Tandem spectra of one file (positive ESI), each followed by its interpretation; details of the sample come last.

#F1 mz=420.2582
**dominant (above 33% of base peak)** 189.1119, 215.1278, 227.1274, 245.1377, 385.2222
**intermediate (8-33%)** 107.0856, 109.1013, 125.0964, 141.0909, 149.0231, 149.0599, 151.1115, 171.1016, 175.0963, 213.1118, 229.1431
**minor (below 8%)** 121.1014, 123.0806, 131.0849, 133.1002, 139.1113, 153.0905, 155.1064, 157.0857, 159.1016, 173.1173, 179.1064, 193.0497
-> By mass alone: 171.1016 C9H15O3+, 125.0964 C8H13O+, 109.1013 C8H13+. RT 238 s.

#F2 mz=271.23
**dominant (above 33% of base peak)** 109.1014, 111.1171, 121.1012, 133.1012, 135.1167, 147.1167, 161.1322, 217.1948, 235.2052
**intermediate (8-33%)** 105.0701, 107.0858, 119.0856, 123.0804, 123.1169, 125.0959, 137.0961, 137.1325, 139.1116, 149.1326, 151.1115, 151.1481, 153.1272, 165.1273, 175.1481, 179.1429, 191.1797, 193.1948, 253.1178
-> Unknown. RT 239 s.

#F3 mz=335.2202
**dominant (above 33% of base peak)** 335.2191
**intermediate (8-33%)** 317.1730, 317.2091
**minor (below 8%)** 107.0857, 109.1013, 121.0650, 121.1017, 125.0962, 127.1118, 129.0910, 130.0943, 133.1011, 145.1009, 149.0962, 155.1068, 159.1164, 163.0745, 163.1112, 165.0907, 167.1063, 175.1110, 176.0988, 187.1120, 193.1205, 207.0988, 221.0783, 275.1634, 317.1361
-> By mass alone: 149.0962 C10H13O+, 125.0962 C8H13O+, 109.1013 C8H13+. RT 240 s.

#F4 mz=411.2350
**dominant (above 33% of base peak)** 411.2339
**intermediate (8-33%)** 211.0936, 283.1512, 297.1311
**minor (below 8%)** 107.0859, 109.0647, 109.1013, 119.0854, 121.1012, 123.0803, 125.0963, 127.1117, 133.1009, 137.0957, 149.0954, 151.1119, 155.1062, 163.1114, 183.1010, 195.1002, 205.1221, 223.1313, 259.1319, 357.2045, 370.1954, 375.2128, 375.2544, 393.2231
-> By mass alone: 125.0963 C8H13O+, 109.1013 C8H13+, 107.0859 C8H11+. RT 241 s.

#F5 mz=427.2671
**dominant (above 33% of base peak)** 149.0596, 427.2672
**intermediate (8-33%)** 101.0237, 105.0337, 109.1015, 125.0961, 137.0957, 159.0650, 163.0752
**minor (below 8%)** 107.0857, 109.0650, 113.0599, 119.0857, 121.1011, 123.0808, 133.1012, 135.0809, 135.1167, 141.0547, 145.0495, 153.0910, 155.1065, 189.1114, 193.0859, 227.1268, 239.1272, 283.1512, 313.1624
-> By mass alone: 125.0961 C8H13O+, 109.1015 C8H13+, 101.0237 C4H5O3+. RT 241 s.

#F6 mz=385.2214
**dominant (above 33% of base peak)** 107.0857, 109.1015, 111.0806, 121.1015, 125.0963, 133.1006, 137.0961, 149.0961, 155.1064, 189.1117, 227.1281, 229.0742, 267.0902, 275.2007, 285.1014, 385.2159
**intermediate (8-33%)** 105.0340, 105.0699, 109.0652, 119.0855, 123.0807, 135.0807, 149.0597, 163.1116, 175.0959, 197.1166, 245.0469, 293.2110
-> By mass alone: 125.0963 C8H13O+, 109.1015 C8H13+, 107.0857 C8H11+. RT 242 s.

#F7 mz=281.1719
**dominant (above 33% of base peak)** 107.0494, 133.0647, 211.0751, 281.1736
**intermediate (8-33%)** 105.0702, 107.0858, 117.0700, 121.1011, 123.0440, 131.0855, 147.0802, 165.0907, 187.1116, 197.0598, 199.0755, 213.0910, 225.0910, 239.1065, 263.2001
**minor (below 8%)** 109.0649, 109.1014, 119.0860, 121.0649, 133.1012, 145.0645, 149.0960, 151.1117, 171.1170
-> By mass alone: 109.1014 C8H13+. RT 242 s.

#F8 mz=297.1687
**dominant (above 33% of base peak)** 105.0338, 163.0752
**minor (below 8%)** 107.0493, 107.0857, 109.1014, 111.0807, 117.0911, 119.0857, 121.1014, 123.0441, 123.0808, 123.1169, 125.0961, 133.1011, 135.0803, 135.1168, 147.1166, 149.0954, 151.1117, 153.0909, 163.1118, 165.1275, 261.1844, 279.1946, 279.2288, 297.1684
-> By mass alone: 109.1014 C8H13+. RT 242 s.

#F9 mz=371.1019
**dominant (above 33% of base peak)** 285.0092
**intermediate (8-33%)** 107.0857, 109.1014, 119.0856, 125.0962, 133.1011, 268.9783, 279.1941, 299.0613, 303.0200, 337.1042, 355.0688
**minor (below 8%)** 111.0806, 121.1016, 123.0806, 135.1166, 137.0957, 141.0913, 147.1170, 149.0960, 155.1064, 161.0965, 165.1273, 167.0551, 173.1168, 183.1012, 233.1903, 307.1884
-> By mass alone: 125.0962 C8H13O+, 109.1014 C8H13+, 107.0857 C8H11+. RT 243 s.

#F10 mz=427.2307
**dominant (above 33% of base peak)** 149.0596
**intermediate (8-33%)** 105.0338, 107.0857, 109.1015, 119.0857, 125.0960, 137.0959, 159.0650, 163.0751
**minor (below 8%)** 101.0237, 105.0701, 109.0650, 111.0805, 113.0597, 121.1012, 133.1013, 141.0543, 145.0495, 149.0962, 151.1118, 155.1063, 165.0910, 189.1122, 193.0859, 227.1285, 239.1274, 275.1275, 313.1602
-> By mass alone: 125.0960 C8H13O+, 119.0857 C9H11+, 109.1015 C8H13+. RT 244 s.

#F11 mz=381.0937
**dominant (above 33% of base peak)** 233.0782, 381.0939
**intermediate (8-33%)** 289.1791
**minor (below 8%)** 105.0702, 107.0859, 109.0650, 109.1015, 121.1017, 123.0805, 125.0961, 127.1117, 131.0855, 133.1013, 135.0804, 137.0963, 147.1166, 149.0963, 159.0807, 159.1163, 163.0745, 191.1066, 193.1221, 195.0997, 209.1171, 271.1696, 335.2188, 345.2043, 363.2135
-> By mass alone: 125.0961 C8H13O+, 123.0805 C8H11O+, 109.1015 C8H13+. RT 244 s.

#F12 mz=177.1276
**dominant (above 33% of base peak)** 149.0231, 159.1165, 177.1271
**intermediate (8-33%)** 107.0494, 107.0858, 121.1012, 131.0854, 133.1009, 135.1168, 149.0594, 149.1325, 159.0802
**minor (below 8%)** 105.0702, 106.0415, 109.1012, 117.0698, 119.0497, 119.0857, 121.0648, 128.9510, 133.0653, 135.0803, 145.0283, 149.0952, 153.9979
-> By mass alone: 159.1165 C12H15+, 131.0854 C10H11+, 107.0858 C8H11+. RT 246 s.

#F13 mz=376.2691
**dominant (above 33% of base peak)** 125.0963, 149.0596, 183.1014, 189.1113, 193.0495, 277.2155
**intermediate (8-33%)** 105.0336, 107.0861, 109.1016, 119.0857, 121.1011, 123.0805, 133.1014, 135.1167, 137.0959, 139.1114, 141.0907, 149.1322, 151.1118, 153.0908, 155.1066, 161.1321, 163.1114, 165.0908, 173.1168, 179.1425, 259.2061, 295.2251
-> By mass alone: 125.0963 C8H13O+, 109.1016 C8H13+, 107.0861 C8H11+. RT 247 s.

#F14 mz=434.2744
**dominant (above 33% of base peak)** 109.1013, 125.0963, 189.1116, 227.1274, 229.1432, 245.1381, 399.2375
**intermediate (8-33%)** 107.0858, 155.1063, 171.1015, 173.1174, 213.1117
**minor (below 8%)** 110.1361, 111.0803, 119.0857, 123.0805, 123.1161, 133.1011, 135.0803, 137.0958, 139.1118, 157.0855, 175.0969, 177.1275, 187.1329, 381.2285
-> By mass alone: 173.1174 C9H17O3+, 125.0963 C8H13O+, 109.1013 C8H13+. RT 247 s.

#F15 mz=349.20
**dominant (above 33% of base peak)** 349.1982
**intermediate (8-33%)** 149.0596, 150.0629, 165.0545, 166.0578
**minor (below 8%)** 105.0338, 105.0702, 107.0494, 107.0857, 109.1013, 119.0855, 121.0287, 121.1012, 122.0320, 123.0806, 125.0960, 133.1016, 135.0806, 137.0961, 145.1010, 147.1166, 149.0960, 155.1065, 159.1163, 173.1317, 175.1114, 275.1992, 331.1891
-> By mass alone: 133.1016 C10H13+, 107.0857 C8H11+, 107.0494 C7H7O+. RT 248 s.

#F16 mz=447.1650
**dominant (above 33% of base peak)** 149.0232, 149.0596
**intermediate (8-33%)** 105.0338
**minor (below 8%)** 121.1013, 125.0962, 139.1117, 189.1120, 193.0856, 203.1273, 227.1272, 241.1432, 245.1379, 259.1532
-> No confident match or formula. RT 248 s.

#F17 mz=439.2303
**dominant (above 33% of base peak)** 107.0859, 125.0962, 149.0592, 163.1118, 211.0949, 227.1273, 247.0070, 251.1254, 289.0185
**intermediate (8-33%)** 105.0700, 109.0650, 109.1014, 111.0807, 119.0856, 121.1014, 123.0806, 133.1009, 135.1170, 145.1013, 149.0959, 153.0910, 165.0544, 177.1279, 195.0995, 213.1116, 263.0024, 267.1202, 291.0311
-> By mass alone: 163.1118 C11H15O+, 125.0962 C8H13O+, 107.0859 C8H11+. RT 249 s.

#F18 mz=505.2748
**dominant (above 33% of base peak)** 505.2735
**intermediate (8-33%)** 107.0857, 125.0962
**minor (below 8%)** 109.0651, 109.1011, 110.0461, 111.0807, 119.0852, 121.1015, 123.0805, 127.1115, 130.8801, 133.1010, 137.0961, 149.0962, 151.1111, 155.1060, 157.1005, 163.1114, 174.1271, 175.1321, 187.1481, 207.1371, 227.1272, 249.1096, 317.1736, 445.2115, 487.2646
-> By mass alone: 125.0962 C8H13O+, 109.1011 C8H13+, 107.0857 C8H11+. RT 250 s.

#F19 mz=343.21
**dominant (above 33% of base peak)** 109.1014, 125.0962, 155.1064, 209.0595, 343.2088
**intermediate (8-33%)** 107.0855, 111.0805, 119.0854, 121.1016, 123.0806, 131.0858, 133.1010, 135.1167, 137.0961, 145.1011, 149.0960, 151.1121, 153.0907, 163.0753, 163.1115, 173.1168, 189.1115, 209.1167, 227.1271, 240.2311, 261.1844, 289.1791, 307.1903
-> By mass alone: 137.0961 C9H13O+, 125.0962 C8H13O+, 109.1014 C8H13+. RT 250 s.

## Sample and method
Acquired on: qExactive
Sample: run type: blank; method: C18 reversed phase, positive mode, QExactive, data-dependent MS/MS
Dataset: Fermentation Festival Samples GNPS
Keywords: Fermentation
MassIVE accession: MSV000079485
